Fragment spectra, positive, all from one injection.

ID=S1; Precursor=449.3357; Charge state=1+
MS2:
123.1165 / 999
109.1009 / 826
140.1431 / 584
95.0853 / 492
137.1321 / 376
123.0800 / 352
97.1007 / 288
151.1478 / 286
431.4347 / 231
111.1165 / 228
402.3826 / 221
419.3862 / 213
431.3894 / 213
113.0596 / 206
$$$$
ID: Fragments with one fitting formula: 151.1478 C11H19+, 140.1431 C9H18N+, 137.1321 C10H17+, 123.1165 C9H15+, 111.1165 C8H15+, 109.1009 C8H13+, 97.1007 C7H13+, 95.0853 C7H11+. Formula candidates: C26H45N2O4+ (72% of fragment height). Retention time: 2288 s.

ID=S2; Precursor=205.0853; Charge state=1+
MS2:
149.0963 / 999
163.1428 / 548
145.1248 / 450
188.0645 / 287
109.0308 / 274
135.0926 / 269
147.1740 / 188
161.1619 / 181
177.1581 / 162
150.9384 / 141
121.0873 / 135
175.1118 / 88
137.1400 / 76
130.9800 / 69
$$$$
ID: Composition C12H13O3+; not identified further. A better scan would help confirm this. Much of the strong signal is not assigned to this ion. Retention time: 2291 s.

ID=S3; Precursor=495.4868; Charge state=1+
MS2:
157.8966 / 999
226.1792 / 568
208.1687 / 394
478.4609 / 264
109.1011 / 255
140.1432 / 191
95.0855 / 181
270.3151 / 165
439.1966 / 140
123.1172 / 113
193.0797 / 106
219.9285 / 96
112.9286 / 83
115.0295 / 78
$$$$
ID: Ion formula probably C31H63N2O2+. A better scan would help confirm this. Retention time: 2292 s.
Annotated peaks: m/z 95.0855 C7H11+ | m/z 109.1011 C8H13+ | m/z 123.1172 C9H15+ | m/z 140.1432 C9H18N+ | m/z 208.1687 C13H22NO+ | m/z 226.1792 C13H24NO2+ | m/z 270.3151 C18H40N+ | m/z 478.4609 C31H60NO2+

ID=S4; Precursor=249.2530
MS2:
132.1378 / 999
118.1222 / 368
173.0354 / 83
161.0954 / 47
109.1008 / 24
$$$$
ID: Fragments with one fitting formula: 132.1378 C7H18NO+, 118.1222 C6H16NO+. Retention time: 2300 s.

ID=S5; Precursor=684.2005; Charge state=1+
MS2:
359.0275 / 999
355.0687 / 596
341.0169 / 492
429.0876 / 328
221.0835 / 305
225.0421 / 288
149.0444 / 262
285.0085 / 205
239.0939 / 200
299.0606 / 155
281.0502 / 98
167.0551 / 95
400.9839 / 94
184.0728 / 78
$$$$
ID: Reads as siloxane background ion. Retention time: 2306 s.

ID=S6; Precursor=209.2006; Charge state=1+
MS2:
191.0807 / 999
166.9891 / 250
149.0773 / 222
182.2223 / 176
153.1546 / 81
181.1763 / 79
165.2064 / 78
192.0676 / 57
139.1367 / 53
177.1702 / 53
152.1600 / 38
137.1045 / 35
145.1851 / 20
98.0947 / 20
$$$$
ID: Composition C13H25N2+; not identified further. A better scan would help confirm this. Much of the strong signal is not assigned to this ion. Retention time: 2311 s.

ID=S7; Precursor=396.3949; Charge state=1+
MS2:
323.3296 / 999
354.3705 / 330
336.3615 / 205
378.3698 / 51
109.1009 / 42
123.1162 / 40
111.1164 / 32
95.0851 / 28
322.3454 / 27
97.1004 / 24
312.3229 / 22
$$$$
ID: Formula candidates: C24H50N3O+ (86% of fragment height). Retention time: 2313 s.

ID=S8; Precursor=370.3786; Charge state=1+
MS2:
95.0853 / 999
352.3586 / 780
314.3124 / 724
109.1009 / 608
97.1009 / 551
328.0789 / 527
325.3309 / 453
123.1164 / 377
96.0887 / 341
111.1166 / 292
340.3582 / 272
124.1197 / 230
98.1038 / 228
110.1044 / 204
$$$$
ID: Ion formula probably C22H48N3O+. A better scan would help confirm this. Retention time: 2319 s.

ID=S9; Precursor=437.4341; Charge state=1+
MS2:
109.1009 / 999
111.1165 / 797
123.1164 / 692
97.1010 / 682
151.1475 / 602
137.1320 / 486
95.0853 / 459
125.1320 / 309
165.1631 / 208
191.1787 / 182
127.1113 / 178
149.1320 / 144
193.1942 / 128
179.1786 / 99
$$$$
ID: C29H57O2+; most likely C29H56O2 as [M+H]+. No structure assigned. Retention time: 2322 s.
Annotated peaks: m/z 95.0853 C7H11+ | m/z 97.1010 C7H13+ | m/z 109.1009 C8H13+ | m/z 111.1165 C8H15+ | m/z 123.1164 C9H15+ | m/z 125.1320 C9H17+ | m/z 127.1113 C8H15O+ | m/z 137.1320 C10H17+ | m/z 149.1320 C11H17+ | m/z 151.1475 C11H19+ | m/z 165.1631 C12H21+ | m/z 179.1786 C13H23+ | m/z 191.1787 C14H23+ | m/z 193.1942 C14H25+

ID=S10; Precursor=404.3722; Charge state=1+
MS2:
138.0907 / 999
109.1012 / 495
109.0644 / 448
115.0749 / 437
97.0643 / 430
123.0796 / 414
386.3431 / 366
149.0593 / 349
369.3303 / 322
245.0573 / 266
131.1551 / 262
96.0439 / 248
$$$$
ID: Formula candidates: C23H50NO4+ (71% of fragment height). Assuming C23H50NO4+: fragment formulas: 123.0796 C8H11O+, 115.0749 C6H11O2+, 109.1012 C8H13+, 109.0644 C7H9O+, 97.0643 C6H9O+. Retention time: 2332 s.

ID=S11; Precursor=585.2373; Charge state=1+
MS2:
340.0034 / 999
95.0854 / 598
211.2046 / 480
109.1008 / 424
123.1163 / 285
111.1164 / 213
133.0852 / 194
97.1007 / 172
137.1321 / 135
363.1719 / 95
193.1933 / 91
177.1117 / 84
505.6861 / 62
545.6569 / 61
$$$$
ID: Fragments with one fitting formula: 137.1321 C10H17+, 123.1163 C9H15+, 111.1164 C8H15+, 109.1008 C8H13+, 97.1007 C7H13+, 95.0854 C7H11+. Retention time: 2345 s.

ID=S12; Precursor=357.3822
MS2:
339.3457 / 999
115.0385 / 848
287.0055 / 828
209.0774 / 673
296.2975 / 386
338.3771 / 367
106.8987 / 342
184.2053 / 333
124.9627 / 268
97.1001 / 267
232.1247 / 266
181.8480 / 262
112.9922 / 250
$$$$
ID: Fragments with one fitting formula: 115.0385 C5H7O3+, 97.1001 C7H13+. Retention time: 2348 s.

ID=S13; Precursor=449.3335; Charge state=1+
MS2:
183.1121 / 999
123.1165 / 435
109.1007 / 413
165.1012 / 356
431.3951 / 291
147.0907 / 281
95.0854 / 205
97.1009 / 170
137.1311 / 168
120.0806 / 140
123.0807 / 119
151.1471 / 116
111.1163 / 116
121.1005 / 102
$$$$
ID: Fragments with one fitting formula: 123.1165 C9H15+, 121.1005 C9H13+, 120.0806 C8H10N+, 111.1163 C8H15+, 109.1007 C8H13+, 97.1009 C7H13+, 95.0854 C7H11+. Retention time: 2354 s.

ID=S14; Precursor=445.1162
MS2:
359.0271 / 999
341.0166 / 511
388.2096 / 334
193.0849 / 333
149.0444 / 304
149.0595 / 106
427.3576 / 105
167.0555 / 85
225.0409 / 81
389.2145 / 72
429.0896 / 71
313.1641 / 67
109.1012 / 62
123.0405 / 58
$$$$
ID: Reads as siloxane background ion. Retention time: 2362 s.

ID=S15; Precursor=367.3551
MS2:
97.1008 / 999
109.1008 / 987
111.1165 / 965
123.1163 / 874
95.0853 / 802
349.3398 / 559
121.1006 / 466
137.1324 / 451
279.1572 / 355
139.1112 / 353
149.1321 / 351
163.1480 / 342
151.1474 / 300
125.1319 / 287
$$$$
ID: Ion formula probably C24H47O2+. Retention time: 2366 s.
Annotated peaks: m/z 95.0853 C7H11+ | m/z 97.1008 C7H13+ | m/z 109.1008 C8H13+ | m/z 111.1165 C8H15+ | m/z 121.1006 C9H13+ | m/z 123.1163 C9H15+ | m/z 125.1319 C9H17+ | m/z 137.1324 C10H17+ | m/z 139.1112 C9H15O+ | m/z 149.1321 C11H17+ | m/z 151.1474 C11H19+ | m/z 163.1480 C12H19+

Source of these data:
Sample origin: Homo sapiens
Mass spectrometer: LTQ Orbitrap Velos
Method: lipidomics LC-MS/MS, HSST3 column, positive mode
Time: 48 h
Treatment: icMERS-CoV infection
Material: primary lung fibroblasts
Title: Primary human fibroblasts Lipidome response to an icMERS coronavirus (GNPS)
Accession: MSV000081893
